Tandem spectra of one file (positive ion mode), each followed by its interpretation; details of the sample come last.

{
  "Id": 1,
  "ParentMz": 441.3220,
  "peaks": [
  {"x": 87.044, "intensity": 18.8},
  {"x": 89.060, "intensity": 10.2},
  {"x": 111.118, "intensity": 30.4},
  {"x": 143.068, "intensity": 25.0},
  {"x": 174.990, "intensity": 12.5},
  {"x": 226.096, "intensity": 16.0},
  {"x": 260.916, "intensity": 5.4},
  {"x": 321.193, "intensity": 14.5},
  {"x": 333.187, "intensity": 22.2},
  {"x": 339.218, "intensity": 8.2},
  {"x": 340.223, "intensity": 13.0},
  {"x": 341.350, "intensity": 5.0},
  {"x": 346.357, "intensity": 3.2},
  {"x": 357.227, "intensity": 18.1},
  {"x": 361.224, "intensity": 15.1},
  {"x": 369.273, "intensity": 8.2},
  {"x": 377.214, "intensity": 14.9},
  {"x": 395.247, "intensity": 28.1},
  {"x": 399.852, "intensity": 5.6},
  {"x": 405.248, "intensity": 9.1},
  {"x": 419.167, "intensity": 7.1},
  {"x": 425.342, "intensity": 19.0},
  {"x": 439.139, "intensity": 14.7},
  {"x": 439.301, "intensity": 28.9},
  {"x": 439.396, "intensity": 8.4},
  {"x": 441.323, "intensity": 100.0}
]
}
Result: Low-mass fragments fit 111.118 C8H15+, 89.060 C4H9O2+, 87.044 C4H7O2+. RT 7.4 min.

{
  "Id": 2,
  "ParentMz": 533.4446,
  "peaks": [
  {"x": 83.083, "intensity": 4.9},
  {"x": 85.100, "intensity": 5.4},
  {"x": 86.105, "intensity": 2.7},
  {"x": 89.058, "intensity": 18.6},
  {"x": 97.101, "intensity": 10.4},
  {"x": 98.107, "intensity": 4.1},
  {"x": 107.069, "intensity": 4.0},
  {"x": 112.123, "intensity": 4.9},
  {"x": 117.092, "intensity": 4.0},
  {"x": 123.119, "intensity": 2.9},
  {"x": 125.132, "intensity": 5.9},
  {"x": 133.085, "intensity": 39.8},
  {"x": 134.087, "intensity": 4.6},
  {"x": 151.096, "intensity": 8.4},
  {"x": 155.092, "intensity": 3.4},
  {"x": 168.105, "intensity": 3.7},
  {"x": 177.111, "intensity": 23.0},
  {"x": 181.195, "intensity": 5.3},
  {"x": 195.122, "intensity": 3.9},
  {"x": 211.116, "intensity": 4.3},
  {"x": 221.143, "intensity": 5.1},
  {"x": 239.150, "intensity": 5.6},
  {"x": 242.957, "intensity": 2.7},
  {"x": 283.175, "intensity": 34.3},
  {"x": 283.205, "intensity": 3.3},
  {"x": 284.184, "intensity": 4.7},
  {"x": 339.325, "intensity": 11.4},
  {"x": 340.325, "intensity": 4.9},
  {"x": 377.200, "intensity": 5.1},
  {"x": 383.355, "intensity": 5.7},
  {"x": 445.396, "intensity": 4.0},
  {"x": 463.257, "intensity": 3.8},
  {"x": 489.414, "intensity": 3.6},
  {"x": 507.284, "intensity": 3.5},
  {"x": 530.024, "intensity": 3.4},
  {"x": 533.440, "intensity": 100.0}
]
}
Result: C30H61O7+; most likely C30H60O7 as [M+H]+. No structure assigned. RT 8.1 min.
Fragment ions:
- 85.100 C6H13+
- 97.101 C7H13+
- 107.069 C4H11O3+
- 117.092 C6H13O2+
- 125.132 C9H17+
- 151.096 C6H15O4+
- 181.195 C13H25+
- 195.122 C8H19O5+
- 211.116 C8H19O6+
- 239.150 C10H23O6+
- 283.175 C12H27O7+
- 283.205 C20H27O+
- 339.325 C22H43O2+ (loss of C8H18O5)
- 383.355 C24H47O3+ (loss of C6H14O4)
- 489.414 C28H57O6+ (loss of C2H4O)
- 533.440 C30H61O7+ (precursor)
Ranked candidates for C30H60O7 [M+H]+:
- CCCCCCCCC=CCCCCCCCCOCCOCCOCCOCCOCCOCCO 0.45
- other 0.55

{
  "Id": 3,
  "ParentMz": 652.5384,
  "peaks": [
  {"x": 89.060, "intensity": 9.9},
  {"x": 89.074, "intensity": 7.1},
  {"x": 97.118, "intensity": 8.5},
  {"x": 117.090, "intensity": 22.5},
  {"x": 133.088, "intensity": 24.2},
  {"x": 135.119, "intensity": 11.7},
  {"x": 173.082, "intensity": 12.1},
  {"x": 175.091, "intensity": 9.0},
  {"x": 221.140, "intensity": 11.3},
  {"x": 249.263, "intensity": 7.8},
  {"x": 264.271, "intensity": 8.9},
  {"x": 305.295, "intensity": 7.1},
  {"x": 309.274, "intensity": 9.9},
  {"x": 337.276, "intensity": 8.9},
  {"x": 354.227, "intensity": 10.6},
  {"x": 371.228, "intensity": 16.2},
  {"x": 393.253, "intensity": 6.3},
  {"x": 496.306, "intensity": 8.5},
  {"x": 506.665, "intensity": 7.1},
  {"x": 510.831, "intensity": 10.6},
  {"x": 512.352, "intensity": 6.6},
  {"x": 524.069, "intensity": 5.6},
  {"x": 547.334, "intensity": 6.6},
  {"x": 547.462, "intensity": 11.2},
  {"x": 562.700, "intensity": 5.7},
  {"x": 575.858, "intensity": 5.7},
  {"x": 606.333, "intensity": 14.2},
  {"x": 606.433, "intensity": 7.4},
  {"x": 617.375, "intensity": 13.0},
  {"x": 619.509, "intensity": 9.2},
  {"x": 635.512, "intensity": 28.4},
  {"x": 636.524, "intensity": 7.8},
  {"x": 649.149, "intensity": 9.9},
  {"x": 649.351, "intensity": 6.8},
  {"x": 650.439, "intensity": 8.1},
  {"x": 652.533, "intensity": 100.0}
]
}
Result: Mass differences fit NH3 to 635.512. Low-mass fragments fit 89.060 C4H9O2+. RT 8.3 min.

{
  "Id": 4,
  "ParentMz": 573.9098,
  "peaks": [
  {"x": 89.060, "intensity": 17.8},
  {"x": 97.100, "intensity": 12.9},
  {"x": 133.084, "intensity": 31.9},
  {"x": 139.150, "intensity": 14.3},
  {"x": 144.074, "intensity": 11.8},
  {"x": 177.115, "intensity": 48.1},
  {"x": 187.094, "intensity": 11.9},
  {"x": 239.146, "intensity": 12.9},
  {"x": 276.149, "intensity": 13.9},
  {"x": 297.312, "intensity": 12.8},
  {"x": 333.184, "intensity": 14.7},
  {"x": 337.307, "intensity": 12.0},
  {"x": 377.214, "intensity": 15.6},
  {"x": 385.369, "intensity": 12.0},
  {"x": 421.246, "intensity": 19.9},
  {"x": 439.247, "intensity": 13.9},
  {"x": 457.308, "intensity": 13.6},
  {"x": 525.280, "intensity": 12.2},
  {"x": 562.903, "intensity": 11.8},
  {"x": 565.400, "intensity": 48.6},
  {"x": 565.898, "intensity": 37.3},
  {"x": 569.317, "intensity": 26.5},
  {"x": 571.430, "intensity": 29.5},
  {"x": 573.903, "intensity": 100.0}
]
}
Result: Low-mass fragments fit 139.150 C10H19+, 97.100 C7H13+, 89.060 C4H9O2+. RT 8.3 min.

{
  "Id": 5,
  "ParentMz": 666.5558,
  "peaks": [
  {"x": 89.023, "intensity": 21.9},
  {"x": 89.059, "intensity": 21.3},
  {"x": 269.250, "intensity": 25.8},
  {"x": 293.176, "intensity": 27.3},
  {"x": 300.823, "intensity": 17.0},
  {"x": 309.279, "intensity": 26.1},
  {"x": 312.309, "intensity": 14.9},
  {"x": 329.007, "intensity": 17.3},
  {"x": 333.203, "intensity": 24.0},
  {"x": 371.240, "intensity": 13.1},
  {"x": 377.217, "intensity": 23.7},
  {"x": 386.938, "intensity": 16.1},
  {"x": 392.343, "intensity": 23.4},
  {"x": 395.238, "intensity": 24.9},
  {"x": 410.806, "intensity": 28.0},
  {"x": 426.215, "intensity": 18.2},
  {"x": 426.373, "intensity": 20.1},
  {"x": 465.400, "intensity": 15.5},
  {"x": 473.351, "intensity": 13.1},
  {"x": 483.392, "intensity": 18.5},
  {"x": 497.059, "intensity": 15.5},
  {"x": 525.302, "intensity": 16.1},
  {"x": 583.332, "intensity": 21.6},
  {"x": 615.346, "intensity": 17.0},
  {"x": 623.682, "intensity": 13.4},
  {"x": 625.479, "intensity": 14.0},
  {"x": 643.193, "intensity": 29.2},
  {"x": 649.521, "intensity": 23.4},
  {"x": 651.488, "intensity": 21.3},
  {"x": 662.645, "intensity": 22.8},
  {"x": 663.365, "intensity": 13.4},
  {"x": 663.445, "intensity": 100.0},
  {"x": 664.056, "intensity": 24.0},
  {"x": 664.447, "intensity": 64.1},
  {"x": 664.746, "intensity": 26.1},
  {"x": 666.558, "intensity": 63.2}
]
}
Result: Low-mass fragments fit 89.059 C4H9O2+, 89.023 C3H5O3+. RT 8.6 min.

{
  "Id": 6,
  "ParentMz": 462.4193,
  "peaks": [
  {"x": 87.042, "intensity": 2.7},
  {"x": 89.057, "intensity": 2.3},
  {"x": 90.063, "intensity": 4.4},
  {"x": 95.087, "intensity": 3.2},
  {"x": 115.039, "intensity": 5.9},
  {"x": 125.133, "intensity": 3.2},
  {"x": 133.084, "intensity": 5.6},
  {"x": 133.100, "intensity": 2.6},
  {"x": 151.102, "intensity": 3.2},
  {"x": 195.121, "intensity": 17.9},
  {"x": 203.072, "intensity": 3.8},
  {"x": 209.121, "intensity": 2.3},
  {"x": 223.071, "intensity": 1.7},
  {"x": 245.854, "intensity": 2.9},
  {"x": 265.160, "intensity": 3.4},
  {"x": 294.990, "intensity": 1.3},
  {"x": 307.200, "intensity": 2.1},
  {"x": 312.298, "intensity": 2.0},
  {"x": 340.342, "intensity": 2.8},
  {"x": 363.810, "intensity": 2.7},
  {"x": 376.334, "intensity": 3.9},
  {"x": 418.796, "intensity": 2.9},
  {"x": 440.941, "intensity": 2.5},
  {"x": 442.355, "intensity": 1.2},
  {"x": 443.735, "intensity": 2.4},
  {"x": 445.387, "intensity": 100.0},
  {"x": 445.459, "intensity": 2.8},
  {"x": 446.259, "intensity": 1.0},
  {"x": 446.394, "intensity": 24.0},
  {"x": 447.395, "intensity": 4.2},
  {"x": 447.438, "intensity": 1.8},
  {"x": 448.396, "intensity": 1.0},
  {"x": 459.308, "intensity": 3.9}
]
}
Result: Tentatively 2-[2-[2-(2-octadec-9-enoxyethoxy)ethoxy]ethoxy]ethanol, CCCCCCCCC=CCCCCCCCCOCCOCCOCCOCCO or a related isomer (C26H52O5, [M+NH4]+). Class: Organooxygen compounds. RT 8.1 min.
Fragment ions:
- 115.039 C5H7O3+
- 195.121 C8H19O5+
- 445.387 C26H53O5+ (loss of NH3)
Ranked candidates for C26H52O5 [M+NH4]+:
- 2-[2-[2-(2-octadec-9-enoxyethoxy)ethoxy]ethoxy]ethanol, CCCCCCCCC=CCCCCCCCCOCCOCCOCCOCCO 0.62
- other 0.38

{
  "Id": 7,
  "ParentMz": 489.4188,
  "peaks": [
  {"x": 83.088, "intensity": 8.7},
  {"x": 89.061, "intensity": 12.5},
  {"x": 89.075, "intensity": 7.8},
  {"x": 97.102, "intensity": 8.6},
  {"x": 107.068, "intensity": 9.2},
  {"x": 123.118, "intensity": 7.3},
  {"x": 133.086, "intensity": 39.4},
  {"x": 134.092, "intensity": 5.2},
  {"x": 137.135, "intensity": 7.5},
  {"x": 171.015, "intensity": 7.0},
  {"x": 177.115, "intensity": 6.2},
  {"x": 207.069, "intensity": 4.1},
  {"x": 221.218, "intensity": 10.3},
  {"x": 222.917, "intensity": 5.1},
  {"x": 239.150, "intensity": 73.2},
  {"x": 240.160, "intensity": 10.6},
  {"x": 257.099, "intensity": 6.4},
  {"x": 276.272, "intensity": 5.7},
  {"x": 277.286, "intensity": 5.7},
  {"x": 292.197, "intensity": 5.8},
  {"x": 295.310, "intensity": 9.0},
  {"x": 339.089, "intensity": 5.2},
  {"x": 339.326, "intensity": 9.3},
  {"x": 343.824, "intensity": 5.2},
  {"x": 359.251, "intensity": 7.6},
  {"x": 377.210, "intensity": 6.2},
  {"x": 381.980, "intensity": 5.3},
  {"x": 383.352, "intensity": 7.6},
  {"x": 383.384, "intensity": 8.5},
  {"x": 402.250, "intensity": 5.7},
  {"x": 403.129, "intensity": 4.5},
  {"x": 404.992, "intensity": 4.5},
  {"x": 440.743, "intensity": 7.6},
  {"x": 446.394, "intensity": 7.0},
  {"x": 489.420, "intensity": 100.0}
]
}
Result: Best ion formula, uncertain: C28H57O6+. This ion alone may not settle the call. RT 8.1 min.
Fragment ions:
- 97.102 C7H13+
- 123.118 C9H15+
- 239.150 C10H23O6+
- 339.326 C22H43O2+ (loss of C6H14O4)
- 383.352 C24H47O3+ (loss of C4H10O3)
- 383.384 C25H51O2+ (loss of C3H6O4)
- 489.420 C28H57O6+ (precursor)

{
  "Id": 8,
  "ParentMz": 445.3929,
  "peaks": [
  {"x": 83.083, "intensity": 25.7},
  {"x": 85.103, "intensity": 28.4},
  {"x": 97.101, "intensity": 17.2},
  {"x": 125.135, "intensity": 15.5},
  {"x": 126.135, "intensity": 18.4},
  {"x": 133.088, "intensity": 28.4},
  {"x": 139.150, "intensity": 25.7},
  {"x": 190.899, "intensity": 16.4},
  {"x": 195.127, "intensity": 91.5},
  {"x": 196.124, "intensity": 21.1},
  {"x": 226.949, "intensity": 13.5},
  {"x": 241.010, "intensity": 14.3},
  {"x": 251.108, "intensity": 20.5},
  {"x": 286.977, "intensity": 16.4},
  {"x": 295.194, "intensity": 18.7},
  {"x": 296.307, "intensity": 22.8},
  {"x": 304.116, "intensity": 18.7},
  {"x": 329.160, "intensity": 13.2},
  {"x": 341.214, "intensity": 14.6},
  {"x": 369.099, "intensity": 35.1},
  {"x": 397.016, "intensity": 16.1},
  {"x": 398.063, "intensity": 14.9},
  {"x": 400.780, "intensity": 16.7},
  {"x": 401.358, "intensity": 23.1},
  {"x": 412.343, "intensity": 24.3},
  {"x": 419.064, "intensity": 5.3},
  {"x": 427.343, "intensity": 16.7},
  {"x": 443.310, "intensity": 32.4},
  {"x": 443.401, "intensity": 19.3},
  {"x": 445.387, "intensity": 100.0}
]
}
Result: Best ion formula, uncertain: C26H53O5+. This ion alone may not settle the call. Much of the strong signal is not assigned to this ion. RT 8.1 min.

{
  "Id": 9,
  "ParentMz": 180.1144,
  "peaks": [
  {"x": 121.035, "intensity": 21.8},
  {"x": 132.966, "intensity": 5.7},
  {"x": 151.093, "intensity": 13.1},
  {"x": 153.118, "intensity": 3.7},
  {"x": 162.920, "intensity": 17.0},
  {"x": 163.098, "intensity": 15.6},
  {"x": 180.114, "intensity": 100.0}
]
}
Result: Best ion formula, uncertain: C9H14N3O+. RT 10.0 min.

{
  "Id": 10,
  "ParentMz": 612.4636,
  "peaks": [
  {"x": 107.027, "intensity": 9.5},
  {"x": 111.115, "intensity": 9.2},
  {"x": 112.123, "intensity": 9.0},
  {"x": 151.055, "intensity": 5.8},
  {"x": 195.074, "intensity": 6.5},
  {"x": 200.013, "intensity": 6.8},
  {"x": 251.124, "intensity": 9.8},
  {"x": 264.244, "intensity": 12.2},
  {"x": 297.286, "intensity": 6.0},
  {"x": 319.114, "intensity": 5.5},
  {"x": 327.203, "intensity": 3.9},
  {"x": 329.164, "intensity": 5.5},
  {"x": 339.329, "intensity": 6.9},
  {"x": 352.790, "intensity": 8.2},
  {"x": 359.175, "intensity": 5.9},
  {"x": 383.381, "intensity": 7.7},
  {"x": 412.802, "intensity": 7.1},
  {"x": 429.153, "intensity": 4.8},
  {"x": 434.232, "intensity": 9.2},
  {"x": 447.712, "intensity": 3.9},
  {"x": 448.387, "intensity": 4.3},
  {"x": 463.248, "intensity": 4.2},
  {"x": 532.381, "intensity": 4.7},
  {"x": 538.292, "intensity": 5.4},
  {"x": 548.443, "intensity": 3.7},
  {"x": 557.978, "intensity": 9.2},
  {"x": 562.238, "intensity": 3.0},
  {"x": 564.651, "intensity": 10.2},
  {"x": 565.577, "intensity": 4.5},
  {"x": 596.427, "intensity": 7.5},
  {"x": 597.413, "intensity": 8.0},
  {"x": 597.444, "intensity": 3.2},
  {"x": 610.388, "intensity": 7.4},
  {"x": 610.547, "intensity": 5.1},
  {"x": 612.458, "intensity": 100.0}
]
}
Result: Mass differences fit CH2O2 + H2O to 548.443. Low-mass fragments fit 111.115 C8H15+. RT 8.6 min.

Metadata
Source: Homo sapiens
Acquired on: maXis
Preparation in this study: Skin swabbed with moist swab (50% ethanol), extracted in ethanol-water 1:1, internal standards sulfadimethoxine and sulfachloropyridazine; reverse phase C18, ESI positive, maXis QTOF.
This injection: clinical group: healthy; material: facial skin swab; extract: ethanol-water 1:1; method: C18 reverse phase, ESI positive, maXis
Dataset: Shiseido skin samples
Accession: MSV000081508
